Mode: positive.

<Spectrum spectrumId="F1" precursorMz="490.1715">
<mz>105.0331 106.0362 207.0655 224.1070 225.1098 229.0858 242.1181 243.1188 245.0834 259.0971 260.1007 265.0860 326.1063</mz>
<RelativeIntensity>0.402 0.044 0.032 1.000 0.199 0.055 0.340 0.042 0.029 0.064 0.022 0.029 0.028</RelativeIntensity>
<assignment>"C7H5O+" "" "" "C15H14NO+" "" "C14H13O3+" "C15H16NO2+" "" "" "C15H15O4+" "" "" ""</assignment>
</Spectrum>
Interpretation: Tentative composition C24H28NO10+. Estimated probability 0.77. Retention time: 175 s.

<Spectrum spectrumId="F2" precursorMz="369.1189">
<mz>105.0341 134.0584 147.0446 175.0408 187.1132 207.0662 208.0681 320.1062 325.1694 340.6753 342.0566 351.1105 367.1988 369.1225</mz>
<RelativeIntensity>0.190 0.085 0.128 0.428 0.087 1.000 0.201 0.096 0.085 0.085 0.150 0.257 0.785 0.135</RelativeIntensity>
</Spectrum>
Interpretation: Tentative composition C17H21O9+. Retention time: 202 s.

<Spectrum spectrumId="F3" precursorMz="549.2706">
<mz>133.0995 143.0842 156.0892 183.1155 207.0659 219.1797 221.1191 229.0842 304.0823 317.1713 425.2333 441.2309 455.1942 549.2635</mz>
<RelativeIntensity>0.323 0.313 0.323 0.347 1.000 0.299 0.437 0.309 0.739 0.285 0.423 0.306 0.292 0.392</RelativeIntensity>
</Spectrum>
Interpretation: Tentative composition C29H41O10+. A better scan would help confirm this. Retention time: 201 s.

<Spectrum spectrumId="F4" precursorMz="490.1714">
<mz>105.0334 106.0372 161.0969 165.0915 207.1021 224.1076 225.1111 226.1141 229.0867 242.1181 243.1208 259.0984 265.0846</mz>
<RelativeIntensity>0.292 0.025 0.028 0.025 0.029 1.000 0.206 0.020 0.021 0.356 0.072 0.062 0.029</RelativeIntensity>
<assignment>"C7H5O+" "" "" "" "" "C15H14NO+" "" "" "" "C15H16NO2+" "" "" ""</assignment>
</Spectrum>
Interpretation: Tentative composition C24H28NO10+. Estimated probability 0.77. Retention time: 177 s.

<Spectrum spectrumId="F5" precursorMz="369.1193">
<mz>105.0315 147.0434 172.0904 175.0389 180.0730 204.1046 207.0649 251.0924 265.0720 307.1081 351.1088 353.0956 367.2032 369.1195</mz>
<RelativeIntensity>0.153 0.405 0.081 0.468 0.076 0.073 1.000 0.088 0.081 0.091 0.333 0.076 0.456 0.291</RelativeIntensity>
<assignment>"" "C9H7O2+" "" "C10H7O3+" "" "" "C11H11O4+" "" "" "" "" "" "" "C17H21O9+ (precursor)"</assignment>
</Spectrum>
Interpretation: Tentatively Sinapoylhexoside, COc1cc(C=CC(=O)OC2OC(CO)C(O)C(O)C2O)cc(OC)c1O or a related isomer (C17H22O10, [M+H-H2O]+). A better scan would help confirm this. Estimated probability 0.61. Retention time: 201 s.
Possible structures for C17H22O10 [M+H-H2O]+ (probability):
- COc1cc(C=CC(=O)OCC(O)C(O)C(O)C(O)C=O)cc(OC)c1O (0.15)
- COc1cc(C=CC(=O)OCC2OC(O)C(O)C(O)C2O)cc(OC)c1O (0.09)
- Sinapoylhexoside, COc1cc(C=CC(=O)OC2OC(CO)C(O)C(O)C2O)cc(OC)c1O (0.09)
- not listed (0.67)

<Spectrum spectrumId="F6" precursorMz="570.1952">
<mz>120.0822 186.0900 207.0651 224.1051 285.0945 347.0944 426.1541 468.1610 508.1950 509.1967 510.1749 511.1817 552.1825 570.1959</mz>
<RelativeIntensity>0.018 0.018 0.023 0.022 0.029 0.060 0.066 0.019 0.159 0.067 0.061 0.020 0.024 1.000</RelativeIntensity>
<assignment>"" "" "C11H11O4+" "C13H15NNaO+" "C11H18NaO7+" "C12H20NaO10+" "C23H24NO7+" "C23H27NNaO8+" "C26H31NNaO8+" "" "" "" "C27H31NNaO10+" "C27H33NNaO11+ (precursor)"</assignment>
</Spectrum>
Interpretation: Likely formula C27H33NO11 ([M+Na]+, ion C27H33NNaO11+). Estimated probability 0.89. Retention time: 182 s.

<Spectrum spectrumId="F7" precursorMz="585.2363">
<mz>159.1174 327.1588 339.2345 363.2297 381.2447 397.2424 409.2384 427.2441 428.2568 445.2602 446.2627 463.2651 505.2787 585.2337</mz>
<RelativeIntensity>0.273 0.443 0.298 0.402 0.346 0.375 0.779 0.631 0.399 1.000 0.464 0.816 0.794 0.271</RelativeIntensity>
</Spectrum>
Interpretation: Losses from the precursor: SO3 to 505.2787. Retention time: 189 s.

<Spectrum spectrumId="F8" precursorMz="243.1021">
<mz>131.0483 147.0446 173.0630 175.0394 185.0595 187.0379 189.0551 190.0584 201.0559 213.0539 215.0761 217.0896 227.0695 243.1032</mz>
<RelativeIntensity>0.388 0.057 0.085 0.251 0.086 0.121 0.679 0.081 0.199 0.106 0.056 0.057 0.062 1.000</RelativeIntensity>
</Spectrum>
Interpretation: Losses from the precursor: C3H6 to 201.0559, C5H8 to 175.0394. Retention time: 169 s.

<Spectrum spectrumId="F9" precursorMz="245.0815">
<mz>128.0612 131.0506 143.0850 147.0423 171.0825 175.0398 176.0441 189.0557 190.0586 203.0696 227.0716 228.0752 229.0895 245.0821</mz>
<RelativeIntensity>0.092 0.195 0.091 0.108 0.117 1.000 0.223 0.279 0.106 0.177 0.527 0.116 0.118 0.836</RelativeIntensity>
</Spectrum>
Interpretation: Tentative composition C14H13O4+. A better scan would help confirm this. Retention time: 195 s.

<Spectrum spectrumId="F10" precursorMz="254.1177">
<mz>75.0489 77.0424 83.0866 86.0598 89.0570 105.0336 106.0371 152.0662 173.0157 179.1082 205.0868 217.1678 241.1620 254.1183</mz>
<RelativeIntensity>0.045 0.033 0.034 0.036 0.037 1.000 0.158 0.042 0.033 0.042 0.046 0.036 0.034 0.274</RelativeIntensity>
<assignment>"" "" "" "" "" "C7H5O+" "" "" "" "" "" "" "" "C16H16NO2+ (precursor)"</assignment>
</Spectrum>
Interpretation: Ion formula C16H16NO2+; adduct and structure open. A better scan would help confirm this. Estimated probability 0.92. Retention time: 190 s.

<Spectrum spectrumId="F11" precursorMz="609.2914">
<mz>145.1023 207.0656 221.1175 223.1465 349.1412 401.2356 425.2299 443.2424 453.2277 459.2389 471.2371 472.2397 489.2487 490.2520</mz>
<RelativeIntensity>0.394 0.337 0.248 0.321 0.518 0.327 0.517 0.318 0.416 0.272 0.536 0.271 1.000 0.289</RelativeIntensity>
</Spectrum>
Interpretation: Tentative composition C31H45O12+. A better scan would help confirm this. Retention time: 200 s.

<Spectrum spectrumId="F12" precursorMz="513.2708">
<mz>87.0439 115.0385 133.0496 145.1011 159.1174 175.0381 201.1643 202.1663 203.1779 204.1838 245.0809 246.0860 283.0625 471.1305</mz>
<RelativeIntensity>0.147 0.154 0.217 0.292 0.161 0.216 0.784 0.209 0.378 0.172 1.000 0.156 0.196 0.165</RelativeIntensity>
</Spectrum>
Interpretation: Small ions: 145.1011 C11H13+, 133.0496 C5H9O4+, 115.0385 C5H7O3+, 87.0439 C4H7O2+. Retention time: 182 s.

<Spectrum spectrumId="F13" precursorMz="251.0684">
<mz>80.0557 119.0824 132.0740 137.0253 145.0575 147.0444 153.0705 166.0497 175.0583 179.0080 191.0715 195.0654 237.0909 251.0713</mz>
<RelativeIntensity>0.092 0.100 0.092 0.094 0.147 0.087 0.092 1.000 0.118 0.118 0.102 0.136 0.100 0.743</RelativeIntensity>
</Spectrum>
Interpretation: No annotation. Retention time: 192 s.

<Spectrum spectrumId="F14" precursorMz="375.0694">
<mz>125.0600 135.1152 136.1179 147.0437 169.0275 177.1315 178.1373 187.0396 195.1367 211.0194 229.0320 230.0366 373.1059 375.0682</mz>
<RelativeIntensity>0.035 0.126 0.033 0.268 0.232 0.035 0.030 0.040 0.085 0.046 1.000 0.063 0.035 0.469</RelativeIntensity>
<assignment>"" "" "" "C9H7O2+" "" "" "" "C11H7O3+" "" "" "C7H10NaO7+" "" "" "C16H16NaO9+ (precursor)"</assignment>
</Spectrum>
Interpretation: Likely formula C16H16O9 ([M+Na]+, ion C16H16NaO9+). Estimated probability 0.81. Retention time: 174 s.

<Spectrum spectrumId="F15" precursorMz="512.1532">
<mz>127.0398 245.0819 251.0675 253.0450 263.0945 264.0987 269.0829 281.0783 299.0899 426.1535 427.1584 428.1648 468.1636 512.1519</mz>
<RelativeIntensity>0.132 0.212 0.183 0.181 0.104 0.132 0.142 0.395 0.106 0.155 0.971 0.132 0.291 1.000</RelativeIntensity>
<assignment>"C6H7O3+" "C15H12NNaO+•" "C14H12NaO3+" "" "C17H13NO2+•" "C15H15NNaO2+" "C19H11NO+•" "C15H14NaO4+" "C15H16NaO5+" "" "" "" "C23H27NNaO8+" "C24H27NNaO10+ (precursor)"</assignment>
</Spectrum>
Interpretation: Likely formula C24H27NO10 ([M+Na]+, ion C24H27NNaO10+). A better scan would help confirm this. Estimated probability 0.76. Retention time: 178 s.

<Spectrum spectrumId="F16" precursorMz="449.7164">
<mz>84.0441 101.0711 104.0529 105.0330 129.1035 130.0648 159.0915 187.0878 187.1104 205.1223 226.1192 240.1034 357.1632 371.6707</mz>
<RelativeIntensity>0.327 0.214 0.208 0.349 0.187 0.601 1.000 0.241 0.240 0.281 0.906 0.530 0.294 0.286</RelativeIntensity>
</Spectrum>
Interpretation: Small ions: 159.0915 C10H11N2+, 130.0648 C9H8N+, 101.0711 C4H9N2O+, 84.0441 C4H6NO+. Retention time: 193 s.

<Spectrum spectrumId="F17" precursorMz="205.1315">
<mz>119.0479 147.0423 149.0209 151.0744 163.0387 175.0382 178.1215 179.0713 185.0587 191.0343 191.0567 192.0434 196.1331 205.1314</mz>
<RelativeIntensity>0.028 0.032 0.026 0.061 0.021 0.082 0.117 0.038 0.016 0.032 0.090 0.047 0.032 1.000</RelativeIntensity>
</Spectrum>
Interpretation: Ion formula C10H18N2NaO+; adduct and structure open. A better scan would help confirm this. Retention time: 170 s.

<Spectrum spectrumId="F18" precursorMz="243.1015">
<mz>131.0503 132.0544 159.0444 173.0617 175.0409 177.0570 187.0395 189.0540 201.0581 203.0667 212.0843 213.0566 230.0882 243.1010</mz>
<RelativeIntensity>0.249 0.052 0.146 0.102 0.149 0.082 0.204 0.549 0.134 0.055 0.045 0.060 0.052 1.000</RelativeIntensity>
<assignment>"" "" "C10H7O2+" "" "" "" "C11H7O3+" "C11H9O3+" "" "" "" "" "" "C15H15O3+ (precursor)"</assignment>
</Spectrum>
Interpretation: Ion formula C15H15O3+; adduct and structure open. A better scan would help confirm this. Estimated probability 0.91. Retention time: 175 s.

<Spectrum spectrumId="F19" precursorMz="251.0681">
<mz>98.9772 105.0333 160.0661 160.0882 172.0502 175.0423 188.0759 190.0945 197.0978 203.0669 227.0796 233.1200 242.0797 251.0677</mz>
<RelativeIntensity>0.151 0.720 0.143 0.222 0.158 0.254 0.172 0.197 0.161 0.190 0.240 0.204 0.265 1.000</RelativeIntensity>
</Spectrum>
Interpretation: Ion formula C14H12NaO3+; adduct and structure open. This ion alone may not settle the call. Retention time: 182 s.

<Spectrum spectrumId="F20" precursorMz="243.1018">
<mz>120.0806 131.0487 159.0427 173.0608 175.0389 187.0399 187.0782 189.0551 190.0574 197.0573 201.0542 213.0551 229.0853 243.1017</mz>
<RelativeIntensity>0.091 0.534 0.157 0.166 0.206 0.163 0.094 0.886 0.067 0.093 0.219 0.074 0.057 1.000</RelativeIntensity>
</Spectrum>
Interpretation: Formula candidates: C15H15O3+ (score 0.93, explains 47%). Assuming C15H15O3+: fragment formulas: 229.0853 C14H13O3+, 213.0551 C13H9O3+, 201.0542 C12H9O3+, 189.0551 C11H9O3+, 187.0399 C11H7O3+, 175.0389 C10H7O3+, 131.0487 C9H7O+. Losses from the precursor: C3H6 to 201.0542, C4H8 to 187.0399, C5H8 to 175.0389. Retention time: 191 s.

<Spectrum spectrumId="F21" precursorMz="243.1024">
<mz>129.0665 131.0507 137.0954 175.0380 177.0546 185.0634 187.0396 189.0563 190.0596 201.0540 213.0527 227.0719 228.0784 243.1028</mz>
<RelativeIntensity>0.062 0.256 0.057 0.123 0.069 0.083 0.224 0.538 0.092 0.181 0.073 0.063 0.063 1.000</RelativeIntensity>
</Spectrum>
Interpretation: Ion formula C15H15O3+; adduct and structure open. A better scan would help confirm this. Retention time: 178 s.

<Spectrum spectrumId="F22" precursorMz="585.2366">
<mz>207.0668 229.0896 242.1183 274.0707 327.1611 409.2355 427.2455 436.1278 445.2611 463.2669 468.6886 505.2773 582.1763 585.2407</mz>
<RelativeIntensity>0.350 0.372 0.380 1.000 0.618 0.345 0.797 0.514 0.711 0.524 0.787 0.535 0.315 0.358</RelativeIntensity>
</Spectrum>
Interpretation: Unassigned. Retention time: 191 s.

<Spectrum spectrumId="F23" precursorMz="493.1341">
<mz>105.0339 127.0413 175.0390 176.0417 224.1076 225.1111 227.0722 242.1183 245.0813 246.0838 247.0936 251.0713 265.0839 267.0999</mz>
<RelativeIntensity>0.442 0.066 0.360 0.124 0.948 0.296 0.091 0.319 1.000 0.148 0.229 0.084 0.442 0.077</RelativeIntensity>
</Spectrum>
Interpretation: Ion formula C23H25O12+; adduct and structure open. Retention time: 186 s.

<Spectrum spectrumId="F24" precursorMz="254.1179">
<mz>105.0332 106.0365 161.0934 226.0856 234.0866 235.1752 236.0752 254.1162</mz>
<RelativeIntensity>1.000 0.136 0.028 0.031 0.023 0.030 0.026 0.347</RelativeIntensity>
<assignment>"C7H5O+" "" "" "" "" "" "" "C16H16NO2+ (precursor)"</assignment>
</Spectrum>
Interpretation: Ion formula C16H16NO2+; adduct and structure open. A better scan would help confirm this. Estimated probability 0.92. Retention time: 184 s.

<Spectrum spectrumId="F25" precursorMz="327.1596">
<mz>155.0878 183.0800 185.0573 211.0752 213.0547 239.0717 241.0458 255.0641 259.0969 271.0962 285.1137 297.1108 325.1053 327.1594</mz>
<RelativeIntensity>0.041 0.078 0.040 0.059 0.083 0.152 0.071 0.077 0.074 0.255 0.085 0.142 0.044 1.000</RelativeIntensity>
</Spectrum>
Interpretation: Ion formula C20H23O4+; adduct and structure open. A better scan would help confirm this. Retention time: 199 s.

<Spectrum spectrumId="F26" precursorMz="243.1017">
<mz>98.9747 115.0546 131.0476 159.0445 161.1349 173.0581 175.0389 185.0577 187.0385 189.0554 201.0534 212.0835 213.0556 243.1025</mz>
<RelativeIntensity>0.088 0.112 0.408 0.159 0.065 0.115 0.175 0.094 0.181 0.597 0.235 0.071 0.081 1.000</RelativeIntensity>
<assignment>"" "C9H7+" "" "C10H7O2+" "" "" "C10H7O3+" "" "C11H7O3+" "C11H9O3+" "" "C14H12O2+•" "" "C15H15O3+ (precursor)"</assignment>
</Spectrum>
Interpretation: Ion formula C15H15O3+; adduct and structure open. A better scan would help confirm this. Estimated probability 0.91. Retention time: 175 s.

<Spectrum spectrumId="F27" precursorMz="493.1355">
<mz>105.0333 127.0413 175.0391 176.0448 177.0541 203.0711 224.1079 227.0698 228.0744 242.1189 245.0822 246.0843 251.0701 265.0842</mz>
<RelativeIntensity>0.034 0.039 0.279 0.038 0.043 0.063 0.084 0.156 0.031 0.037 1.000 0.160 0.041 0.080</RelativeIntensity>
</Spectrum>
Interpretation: Ion formula C23H25O12+; adduct and structure open. Retention time: 183 s.

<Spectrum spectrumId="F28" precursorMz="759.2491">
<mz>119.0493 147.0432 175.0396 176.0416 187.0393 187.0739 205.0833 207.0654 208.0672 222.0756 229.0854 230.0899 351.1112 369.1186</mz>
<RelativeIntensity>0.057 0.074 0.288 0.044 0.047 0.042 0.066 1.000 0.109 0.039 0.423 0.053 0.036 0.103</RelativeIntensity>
<assignment>"C8H7O+" "C9H7O2+" "C10H7O3+" "" "C11H7O3+" "" "" "C11H11O4+" "" "" "C14H13O3+" "" "" "C17H21O9+"</assignment>
</Spectrum>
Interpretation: Tentative composition C37H43O17+. Estimated probability 0.87. Retention time: 198 s.

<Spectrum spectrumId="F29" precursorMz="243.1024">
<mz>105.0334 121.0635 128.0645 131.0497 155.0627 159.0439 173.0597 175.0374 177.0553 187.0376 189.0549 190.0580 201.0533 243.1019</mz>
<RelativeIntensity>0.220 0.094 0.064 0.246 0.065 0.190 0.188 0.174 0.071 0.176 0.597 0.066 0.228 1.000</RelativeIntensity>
<assignment>"C7H5O+" "" "" "C9H7O+" "" "C10H7O2+" "C11H9O2+" "" "C10H9O3+" "" "C11H9O3+" "" "" "C15H15O3+ (precursor)"</assignment>
</Spectrum>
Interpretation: Ion formula C15H15O3+; adduct and structure open. A better scan would help confirm this. Estimated probability 0.92. Retention time: 193 s.
Possible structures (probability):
- Auraptenol, C=C(C)C(O)Cc1c(OC)ccc2ccc(=O)oc12 as [M+H-H2O]+ (0.14)
- Micromarin F, COc1ccc2ccc(=O)oc2c1CC=C(C)CO as [M+H-H2O]+ (0.07)
- Meranzin, COc1ccc2ccc(=O)oc2c1CC(O)C(C)(C)O as [M+H-2H2O]+ (0.03)
- not listed (0.76)

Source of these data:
Species: Citrus sinensis
Instrument: maXis 4G
Preparation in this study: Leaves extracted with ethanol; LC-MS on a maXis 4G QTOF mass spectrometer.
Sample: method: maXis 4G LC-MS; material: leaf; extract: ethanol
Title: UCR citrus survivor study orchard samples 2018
